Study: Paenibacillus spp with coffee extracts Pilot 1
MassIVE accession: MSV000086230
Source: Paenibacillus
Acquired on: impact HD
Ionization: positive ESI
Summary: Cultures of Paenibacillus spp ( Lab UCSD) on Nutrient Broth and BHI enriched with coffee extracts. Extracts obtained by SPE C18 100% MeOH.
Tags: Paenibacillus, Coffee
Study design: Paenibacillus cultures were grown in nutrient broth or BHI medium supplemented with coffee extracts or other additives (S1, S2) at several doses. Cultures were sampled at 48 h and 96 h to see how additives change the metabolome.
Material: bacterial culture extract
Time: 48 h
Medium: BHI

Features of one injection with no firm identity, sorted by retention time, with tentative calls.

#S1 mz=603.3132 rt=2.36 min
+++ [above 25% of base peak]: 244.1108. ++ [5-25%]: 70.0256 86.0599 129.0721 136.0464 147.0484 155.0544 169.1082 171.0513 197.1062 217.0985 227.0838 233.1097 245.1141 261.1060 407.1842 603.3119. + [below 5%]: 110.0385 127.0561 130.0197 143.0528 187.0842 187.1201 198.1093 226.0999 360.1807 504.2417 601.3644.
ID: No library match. No confident formula. By mass alone: 169.1082 C7H13N4O+, 86.0599 C4H8NO+.

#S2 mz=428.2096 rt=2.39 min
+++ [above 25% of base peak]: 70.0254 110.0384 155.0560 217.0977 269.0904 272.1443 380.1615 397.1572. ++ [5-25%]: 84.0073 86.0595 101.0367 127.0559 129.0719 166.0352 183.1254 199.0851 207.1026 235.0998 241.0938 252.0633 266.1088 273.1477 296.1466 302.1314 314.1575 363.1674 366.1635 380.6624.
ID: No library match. No confident formula. By mass alone: 86.0595 C4H8NO+, 84.0073 C3H2NO2+.

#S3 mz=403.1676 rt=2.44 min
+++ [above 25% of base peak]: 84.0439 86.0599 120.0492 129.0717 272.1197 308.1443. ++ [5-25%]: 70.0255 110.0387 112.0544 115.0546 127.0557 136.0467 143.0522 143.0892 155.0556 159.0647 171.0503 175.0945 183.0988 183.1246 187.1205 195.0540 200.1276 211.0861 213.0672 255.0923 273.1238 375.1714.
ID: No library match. No confident formula. Neutral losses: CO to 375.1714. By mass alone: 115.0546 C9H7+, 86.0599 C4H8NO+, 84.0439 C4H6NO+.

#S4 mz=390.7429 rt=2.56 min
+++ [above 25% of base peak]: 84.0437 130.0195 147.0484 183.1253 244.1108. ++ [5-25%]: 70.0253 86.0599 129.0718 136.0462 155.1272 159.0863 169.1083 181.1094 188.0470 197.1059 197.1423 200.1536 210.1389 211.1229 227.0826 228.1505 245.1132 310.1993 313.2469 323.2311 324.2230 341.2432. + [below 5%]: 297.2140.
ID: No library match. No confident formula. By mass alone: 169.1083 C7H13N4O+, 86.0599 C4H8NO+, 84.0437 C4H6NO+.

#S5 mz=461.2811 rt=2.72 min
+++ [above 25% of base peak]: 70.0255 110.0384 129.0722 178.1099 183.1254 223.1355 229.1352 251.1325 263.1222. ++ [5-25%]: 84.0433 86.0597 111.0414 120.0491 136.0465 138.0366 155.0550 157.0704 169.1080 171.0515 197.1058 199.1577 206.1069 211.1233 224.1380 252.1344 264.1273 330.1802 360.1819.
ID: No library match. No confident formula. By mass alone: 169.1080 C7H13N4O+, 86.0597 C4H8NO+.

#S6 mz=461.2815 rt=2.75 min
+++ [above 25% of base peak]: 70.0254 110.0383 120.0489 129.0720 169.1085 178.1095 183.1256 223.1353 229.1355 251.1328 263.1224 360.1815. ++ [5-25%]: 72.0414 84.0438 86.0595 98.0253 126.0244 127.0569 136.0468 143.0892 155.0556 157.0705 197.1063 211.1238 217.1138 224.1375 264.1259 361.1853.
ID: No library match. No confident formula. By mass alone: 86.0595 C4H8NO+, 84.0438 C4H6NO+.

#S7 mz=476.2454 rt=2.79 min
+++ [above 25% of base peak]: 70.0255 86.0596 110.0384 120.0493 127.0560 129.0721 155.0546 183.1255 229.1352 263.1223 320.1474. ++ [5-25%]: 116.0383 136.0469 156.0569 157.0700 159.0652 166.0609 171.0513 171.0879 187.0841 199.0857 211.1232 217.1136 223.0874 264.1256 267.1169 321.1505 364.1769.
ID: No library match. No confident formula. By mass alone: 86.0596 C4H8NO+.

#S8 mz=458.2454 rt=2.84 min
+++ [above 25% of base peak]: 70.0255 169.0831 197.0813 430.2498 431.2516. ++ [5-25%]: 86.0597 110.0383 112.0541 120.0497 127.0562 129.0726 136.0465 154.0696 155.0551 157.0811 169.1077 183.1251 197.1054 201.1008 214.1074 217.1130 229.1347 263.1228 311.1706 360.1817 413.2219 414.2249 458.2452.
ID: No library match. No confident formula. Neutral losses: CO to 430.2498, CH3NO to 413.2219. By mass alone: 169.1077 C7H13N4O+, 86.0597 C4H8NO+.
